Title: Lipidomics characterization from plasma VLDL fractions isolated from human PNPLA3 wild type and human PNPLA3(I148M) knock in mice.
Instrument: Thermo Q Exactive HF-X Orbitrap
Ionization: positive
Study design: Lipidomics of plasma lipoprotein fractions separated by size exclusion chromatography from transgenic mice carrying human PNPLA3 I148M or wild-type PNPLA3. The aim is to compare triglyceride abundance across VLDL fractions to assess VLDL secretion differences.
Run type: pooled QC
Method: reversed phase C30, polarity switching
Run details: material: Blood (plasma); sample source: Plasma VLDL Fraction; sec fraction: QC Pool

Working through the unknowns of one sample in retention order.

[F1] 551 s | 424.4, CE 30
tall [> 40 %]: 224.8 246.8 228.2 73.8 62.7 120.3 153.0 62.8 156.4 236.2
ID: The ion is C22H50NO6+. A better scan would help confirm this.

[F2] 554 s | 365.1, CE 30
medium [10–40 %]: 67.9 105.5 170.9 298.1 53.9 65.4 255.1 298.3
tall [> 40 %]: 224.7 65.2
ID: The ion is C20H22NaO5+. Another ion of the same compound would help confirm this.

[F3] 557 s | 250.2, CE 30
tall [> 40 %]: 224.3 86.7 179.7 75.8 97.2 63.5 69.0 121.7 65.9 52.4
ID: The ion is C13H25NNaO2+. Another ion of the same compound would help confirm this.

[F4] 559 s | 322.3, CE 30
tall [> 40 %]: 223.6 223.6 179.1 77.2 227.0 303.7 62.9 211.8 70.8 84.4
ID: The ion is C17H40NO4+. A better scan would help confirm this.

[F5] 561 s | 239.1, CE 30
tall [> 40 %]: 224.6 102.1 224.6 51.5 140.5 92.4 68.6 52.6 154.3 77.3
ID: The ion is C10H23O6+. A better scan would help confirm this. The spectrum may be mixed.

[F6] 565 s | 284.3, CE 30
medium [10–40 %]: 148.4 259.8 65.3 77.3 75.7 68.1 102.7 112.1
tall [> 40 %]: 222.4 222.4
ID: Best ion formula, uncertain: C18H38NO+. Another ion of the same compound would help confirm this.

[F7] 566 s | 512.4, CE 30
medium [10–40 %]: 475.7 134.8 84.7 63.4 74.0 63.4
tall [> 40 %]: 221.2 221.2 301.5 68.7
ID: The ion is C26H58NO8+. A better scan would help confirm this.

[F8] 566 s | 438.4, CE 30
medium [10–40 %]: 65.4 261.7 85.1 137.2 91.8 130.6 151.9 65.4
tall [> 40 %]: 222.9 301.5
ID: The ion is C23H52NO6+. A better scan would help confirm this.

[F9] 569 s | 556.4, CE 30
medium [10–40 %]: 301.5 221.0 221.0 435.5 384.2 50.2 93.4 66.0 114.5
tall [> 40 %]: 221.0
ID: The ion is C28H62NO9+. A better scan would help confirm this.

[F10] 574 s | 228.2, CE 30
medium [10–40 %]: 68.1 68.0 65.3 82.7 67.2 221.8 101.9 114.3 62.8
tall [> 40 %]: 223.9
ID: The ion is C13H26NO2+. A better scan would help confirm this.

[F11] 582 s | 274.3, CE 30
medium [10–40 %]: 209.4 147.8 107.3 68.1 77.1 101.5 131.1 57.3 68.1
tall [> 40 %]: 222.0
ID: The ion is C16H36NO2+. A better scan would help confirm this.

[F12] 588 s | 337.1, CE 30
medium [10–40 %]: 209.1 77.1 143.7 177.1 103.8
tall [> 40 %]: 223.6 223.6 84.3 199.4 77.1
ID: Best ion formula, uncertain: C18H18NaO5+. Another ion of the same compound would help confirm this.

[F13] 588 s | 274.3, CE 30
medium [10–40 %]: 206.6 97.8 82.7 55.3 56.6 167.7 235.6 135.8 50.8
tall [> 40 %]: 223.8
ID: The ion is C16H36NO2+. A better scan would help confirm this.

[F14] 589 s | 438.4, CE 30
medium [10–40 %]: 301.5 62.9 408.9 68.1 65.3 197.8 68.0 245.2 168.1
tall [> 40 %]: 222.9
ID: The ion is C23H52NO6+. A better scan would help confirm this.

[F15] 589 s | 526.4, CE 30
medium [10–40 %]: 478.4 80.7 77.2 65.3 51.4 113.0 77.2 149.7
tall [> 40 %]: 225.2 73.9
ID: The ion is C27H60NO8+. A better scan would help confirm this.

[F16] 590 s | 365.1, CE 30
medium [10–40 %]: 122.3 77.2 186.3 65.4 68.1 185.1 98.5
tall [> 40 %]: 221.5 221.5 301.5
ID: Best ion formula, uncertain: C20H22NaO5+. Another ion of the same compound would help confirm this.

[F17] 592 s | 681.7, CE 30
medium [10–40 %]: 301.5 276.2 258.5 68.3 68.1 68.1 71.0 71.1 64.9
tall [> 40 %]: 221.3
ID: The ion is C42H85N2O4+. A better scan would help confirm this.

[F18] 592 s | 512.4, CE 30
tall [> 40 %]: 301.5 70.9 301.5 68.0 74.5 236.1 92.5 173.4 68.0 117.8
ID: The ion is C26H58NO8+. A better scan would help confirm this.

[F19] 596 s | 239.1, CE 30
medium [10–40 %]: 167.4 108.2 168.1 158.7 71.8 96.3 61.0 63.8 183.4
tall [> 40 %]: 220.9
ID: The ion is C10H23O6+. A better scan would help confirm this. The spectrum may be mixed.

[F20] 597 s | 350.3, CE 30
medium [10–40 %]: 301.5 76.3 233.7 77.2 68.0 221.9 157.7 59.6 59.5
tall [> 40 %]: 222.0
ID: Best ion formula, uncertain: C19H44NO4+. A better scan would help confirm this.

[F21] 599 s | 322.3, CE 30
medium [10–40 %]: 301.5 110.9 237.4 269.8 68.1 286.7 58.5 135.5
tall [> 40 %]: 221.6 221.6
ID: The ion is C17H40NO4+. A better scan would help confirm this.

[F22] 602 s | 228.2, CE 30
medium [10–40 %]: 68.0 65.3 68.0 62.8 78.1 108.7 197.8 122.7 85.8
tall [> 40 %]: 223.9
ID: The ion is C13H26NO2+. A better scan would help confirm this.

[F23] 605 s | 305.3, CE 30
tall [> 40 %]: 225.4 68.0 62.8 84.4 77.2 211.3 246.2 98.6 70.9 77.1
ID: The ion is C17H37O4+. Another ion of the same compound would help confirm this.

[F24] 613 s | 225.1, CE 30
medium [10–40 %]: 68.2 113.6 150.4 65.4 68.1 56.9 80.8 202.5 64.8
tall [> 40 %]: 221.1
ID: Best ion formula, uncertain: C10H17N4O2+. This spectrum alone may not be enough to confirm it. The spectrum may be mixed.

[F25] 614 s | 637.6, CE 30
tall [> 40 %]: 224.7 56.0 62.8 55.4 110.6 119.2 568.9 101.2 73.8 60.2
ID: Best ion formula, uncertain: C40H81N2O3+. A better scan would help confirm this.

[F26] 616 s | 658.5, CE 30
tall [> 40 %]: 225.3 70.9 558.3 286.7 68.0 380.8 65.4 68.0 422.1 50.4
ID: Best ion formula, uncertain: C33H72NO11+. A better scan would help confirm this. The spectrum may be mixed.

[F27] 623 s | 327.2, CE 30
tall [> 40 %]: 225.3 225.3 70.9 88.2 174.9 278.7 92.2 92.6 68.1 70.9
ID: The ion is C17H36NaO4+. Another ion of the same compound would help confirm this.

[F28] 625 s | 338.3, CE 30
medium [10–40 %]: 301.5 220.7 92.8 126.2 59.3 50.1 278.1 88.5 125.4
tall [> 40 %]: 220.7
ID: Best ion formula, uncertain: C22H44NO+. This spectrum alone may not be enough to confirm it.

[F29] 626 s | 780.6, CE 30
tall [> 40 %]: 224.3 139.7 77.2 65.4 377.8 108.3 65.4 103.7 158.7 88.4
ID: The ion is C44H79NO8P+. A better scan would help confirm this.

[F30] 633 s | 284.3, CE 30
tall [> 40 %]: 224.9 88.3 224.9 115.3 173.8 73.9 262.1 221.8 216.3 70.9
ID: Best ion formula, uncertain: C18H38NO+. Another ion of the same compound would help confirm this.

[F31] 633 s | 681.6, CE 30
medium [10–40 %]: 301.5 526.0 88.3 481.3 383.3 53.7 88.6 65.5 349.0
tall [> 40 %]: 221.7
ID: The ion is C42H85N2O4+. A better scan would help confirm this.

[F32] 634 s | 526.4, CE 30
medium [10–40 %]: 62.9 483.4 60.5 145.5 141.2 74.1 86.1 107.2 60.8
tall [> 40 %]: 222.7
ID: The ion is C27H60NO8+. A better scan would help confirm this.

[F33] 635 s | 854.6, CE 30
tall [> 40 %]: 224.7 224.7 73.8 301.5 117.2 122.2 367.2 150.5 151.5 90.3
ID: The ion is C48H82NNaO8P+. Another ion of the same compound would help confirm this.

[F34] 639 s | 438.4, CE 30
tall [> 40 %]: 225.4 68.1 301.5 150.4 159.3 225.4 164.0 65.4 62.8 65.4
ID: The ion is C23H52NO6+. A better scan would help confirm this.
